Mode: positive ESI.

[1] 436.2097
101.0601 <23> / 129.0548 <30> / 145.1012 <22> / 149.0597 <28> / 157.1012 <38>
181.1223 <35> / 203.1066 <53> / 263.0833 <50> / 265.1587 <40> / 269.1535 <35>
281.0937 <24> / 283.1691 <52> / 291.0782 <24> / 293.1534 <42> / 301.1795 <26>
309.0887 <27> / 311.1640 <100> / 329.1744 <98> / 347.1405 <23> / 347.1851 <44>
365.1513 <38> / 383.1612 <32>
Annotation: Likely calcium adduct ion: CaC17H36N2O8+. Confidence 0.63. Observed at 5.9 min.

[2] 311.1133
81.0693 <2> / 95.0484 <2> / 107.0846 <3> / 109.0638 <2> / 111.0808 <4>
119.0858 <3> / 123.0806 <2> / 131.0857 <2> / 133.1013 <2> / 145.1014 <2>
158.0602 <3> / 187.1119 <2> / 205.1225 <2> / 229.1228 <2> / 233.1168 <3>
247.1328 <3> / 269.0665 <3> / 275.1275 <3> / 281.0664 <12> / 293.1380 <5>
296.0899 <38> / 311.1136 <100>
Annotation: By mass alone: 123.0806 C8H11O+, 119.0858 C9H11+, 111.0808 C7H11O+. Tentative formulas, best first: C16H15N4O3+ (score 0.10, explains 70%); C15H19O7+ (score 0.10, explains 65%). Observed at 5.7 min.

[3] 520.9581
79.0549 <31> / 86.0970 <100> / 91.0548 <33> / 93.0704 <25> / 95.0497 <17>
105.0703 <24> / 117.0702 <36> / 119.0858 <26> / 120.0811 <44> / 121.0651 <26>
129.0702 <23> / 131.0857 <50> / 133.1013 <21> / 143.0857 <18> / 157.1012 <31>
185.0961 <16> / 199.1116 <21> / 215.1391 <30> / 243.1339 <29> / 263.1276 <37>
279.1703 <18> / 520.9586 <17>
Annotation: By mass alone: 157.1012 C12H13+, 143.0857 C11H11+, 129.0702 C10H9+, 121.0651 C8H9O+, 120.0811 C8H10N+, 119.0858 C9H11+, 117.0702 C9H9+, 105.0703 C8H9+, 95.0497 C6H7O+, 93.0704 C7H9+, 91.0548 C7H7+, 86.0970 C5H12N+, 79.0549 C6H7+. Observed at 5.7 min.

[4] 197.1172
93.0704 <17> = C7H9+ / 95.0497 <10> = C6H7O+ / 95.0860 <18> = C7H11+ / 105.0703 <15> = C8H9+ / 107.0860 <40> = C8H11+
109.0652 <10> = C7H9O+ / 109.1016 <30> = C8H13+ / 119.0858 <12> = C9H11+ / 121.1015 <19> / 123.0806 <9> = C8H11O+
133.1014 <45> / 135.1170 <43> = C10H15+ / 137.0599 <11> = C8H9O2+ / 137.0962 <31> = C9H13O+ / 139.0755 <22> = C8H11O2+
151.1118 <23> = C10H15O+ / 155.1067 <38> = C9H15O2+ / 159.1169 <13> / 161.0961 <31> = C11H13O+ / 179.0714 <12>
179.1068 <100> = C11H15O2+ / 197.1170 <87> = precursor
Annotation: [M+H]+ of C11H16O3; probably Loliolide, CC1(C)CC(O)CC2(C)OC(=O)C=C12 or a near isomer. Confidence 0.78. Observed at 5.5 min.
Chance of each structure for C11H16O3 [M+H]+: Loliolide, CC1(C)CC(O)CC2(C)OC(=O)C=C12 (0.41) | none of these (0.59)

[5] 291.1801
79.0548 <21> = C6H7+ / 83.0497 <10> = C5H7O+ / 85.0290 <22> = C4H5O2+ / 93.0704 <27> = C7H9+ / 95.0860 <11> = C7H11+
97.0652 <24> = C6H9O+ / 99.0445 <10> = C5H7O2+ / 101.0601 <21> = C5H9O2+ / 105.0702 <17> = C8H9+ / 107.0859 <100> = C8H11+
111.0443 <15> = C6H7O2+ / 113.0600 <25> = C6H9O2+ / 121.1014 <50> / 125.0962 <10> = C8H13O+ / 129.0548 <14> = C6H9O3+
131.0856 <15> / 139.1118 <64> = C9H15O+ / 149.0961 <90> = C10H13O+ / 159.0653 <26> = C7H11O4+ / 167.1067 <81>
171.0655 <10> / 241.1434 <14> = C13H21O4+
Annotation: C14H27O6+; most likely C14H26O6 as [M+H]+. No structure assigned. Confidence 0.88. Observed at 5.6 min.

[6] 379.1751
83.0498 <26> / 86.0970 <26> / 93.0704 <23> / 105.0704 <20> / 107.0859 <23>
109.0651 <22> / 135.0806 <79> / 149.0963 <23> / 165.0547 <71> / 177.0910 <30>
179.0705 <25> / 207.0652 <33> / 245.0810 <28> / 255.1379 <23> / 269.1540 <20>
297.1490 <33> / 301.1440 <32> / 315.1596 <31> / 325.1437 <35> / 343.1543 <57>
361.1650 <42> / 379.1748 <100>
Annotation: Precursor loses H2O to 361.1650, 2 H2O to 343.1543, 3 H2O to 325.1437, CH2O2 + H2O to 315.1596. By mass alone: 149.0963 C10H13O+, 135.0806 C9H11O+, 109.0651 C7H9O+, 107.0859 C8H11+, 105.0704 C8H9+, 93.0704 C7H9+, 86.0970 C5H12N+, 83.0498 C5H7O+. Observed at 5.6 min.

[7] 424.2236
79.0548 <5> = C6H7+ / 86.0970 <5> = C5H12N+ / 91.0547 <7> = C7H7+ / 93.0704 <6> = C7H9+ / 95.0497 <4> = C6H7O+
95.0860 <4> = C7H11+ / 125.0599 <6> = C7H9O2+ / 126.0552 <8> = C6H8NO2+ / 152.0706 <21> = C8H10NO2+ / 234.1489 <17> = C14H20NO2+
343.1539 <4> / 388.2065 <8> / 389.1574 <8> / 406.2146 <100> = C23H33ClNO3+ / 407.1688 <6>
424.2292 <25> = precursor
Annotation: C23H35ClNO4+; most likely C23H34ClNO4 as [M+H]+. No structure assigned. A better scan would help confirm this. Confidence 0.72. Observed at 5.7 min.

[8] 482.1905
86.0984 <8> / 120.0829 <6> / 396.1915 <4> = C22H26N3O4+ / 420.1924 <15> = C24H26N3O4+ / 422.1714 <5> = C23H24N3O5+
438.2023 <17> = C24H28N3O5+ / 446.1709 <18> = C25H24N3O5+ / 447.1567 <3> = C25H23N2O6+ / 464.1819 <80> = C25H26N3O6+ / 482.1920 <100> = precursor
Annotation: C25H28N3O7+; most likely C25H27N3O7 as [M+H]+. No structure assigned. Likely class: Tetrapyrroles and derivatives. Confidence 0.72. Observed at 5.6 min.

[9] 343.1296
148.0039 <100> / 205.0255 <23> = C4H10N2NaO4S+ / 343.1268 <18> = precursor
Annotation: C13H24N2NaO5S+; most likely C13H24N2O5S as [M+Na]+. No structure assigned. Likely class: Carboxylic acids and derivatives. Confidence 0.86. Observed at 5.8 min.
Chance of each structure for C13H24N2O5S [M+Na]+: CCCCCCC=CC(=O)NCC(=O)NCCS(=O)(=O)O (in silico) (0.15) | none of these (0.85)

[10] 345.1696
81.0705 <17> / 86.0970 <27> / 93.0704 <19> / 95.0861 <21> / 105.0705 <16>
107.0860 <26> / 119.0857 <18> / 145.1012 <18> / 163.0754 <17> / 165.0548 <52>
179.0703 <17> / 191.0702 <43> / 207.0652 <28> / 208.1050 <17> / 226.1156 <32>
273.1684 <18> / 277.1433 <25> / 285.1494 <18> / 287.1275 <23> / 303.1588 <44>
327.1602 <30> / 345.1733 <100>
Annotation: Precursor loses H2O to 327.1602, C2H2O to 303.1588, C2H4O2 to 285.1494. By mass alone: 119.0857 C9H11+, 107.0860 C8H11+, 105.0705 C8H9+, 95.0861 C7H11+, 93.0704 C7H9+, 86.0970 C5H12N+, 81.0705 C6H9+. Observed at 5.8 min.

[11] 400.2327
91.0547 <14> = C7H7+ / 107.0859 <6> = C8H11+ / 109.0651 <4> = C7H9O+ / 120.0810 <5> / 121.1014 <4>
125.0599 <15> = C7H9O2+ / 131.0856 <8> / 133.0649 <5> = C9H9O+ / 135.0805 <5> = C9H11O+ / 145.1012 <4>
149.0961 <8> = C10H13O+ / 155.0855 <9> = C12H11+ / 157.1011 <4> = C12H13+ / 163.1116 <26> = C11H15O+ / 181.1222 <100> = C11H17O2+
197.0961 <5> = C14H13O+ / 206.1176 <4> = C12H16NO2+ / 289.1589 <5> / 324.1955 <4> / 329.1741 <6> = C20H25O4+
347.1852 <7> = C20H27O5+ / 382.2012 <26>
Annotation: C20H34NO7+; most likely C20H30O7 as [M+NH4]+. No structure assigned. Confidence 0.82. Observed at 5.4 min.

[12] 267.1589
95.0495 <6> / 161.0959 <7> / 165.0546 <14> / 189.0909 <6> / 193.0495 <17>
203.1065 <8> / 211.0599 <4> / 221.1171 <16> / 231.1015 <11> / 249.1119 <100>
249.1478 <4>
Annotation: The ion is C15H23O4+. Some main peaks are unassigned, so the spectrum may be mixed. Observed at 5.8 min.

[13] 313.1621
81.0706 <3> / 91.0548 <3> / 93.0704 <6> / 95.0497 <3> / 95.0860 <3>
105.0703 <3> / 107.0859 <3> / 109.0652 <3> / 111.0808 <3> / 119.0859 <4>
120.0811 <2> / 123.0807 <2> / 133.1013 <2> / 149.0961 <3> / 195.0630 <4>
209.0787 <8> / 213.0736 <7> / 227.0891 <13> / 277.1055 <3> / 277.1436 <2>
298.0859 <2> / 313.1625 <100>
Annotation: By mass alone: 149.0961 C10H13O+, 123.0807 C8H11O+, 120.0811 C8H10N+, 119.0859 C9H11+, 111.0808 C7H11O+, 109.0652 C7H9O+, 107.0859 C8H11+, 105.0703 C8H9+, 95.0860 C7H11+, 95.0497 C6H7O+, 93.0704 C7H9+, 91.0548 C7H7+. Tentative formulas, best first: C14H26NaO6+ (score 0.26, explains 83%). Observed at 5.6 min.

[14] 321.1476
79.0548 <4> = C6H7+ / 81.0705 <8> = C6H9+ / 93.0704 <13> = C7H9+ / 95.0860 <35> = C7H11+ / 111.1171 <83> = C8H15+
121.1014 <20> / 126.0221 <5> = C2H8NO3S+ / 139.1118 <49> = C9H15O+ / 168.1383 <26> = C10H18NO+ / 196.1332 <100> = C11H18NO2+
Annotation: Best ion formula, uncertain: C13H25N2O5S+. Likely class: Carboxylic acids and derivatives. Confidence 0.70. Observed at 5.8 min.
Chance of each structure for C13H24N2O5S [M+H]+: CCCCCCC=CC(=O)NCC(=O)NCCS(=O)(=O)O (in silico) (0.14) | none of these (0.86)

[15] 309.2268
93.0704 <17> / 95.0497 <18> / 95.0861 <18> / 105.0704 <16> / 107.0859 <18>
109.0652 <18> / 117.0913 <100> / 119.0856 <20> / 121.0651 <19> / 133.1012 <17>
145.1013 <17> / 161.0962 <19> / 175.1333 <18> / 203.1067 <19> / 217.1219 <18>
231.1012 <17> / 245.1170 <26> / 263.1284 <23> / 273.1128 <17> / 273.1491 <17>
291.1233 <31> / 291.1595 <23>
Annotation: By mass alone: 121.0651 C8H9O+, 117.0913 C6H13O2+, 109.0652 C7H9O+, 107.0859 C8H11+, 105.0704 C8H9+, 95.0861 C7H11+, 95.0497 C6H7O+, 93.0704 C7H9+. Observed at 5.5 min.

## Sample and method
Source given for the study: environmental samples
Acquired on: Q Exactive
Material: seawater dissolved organic matter
Method: DDA acquisition, positive mode
Data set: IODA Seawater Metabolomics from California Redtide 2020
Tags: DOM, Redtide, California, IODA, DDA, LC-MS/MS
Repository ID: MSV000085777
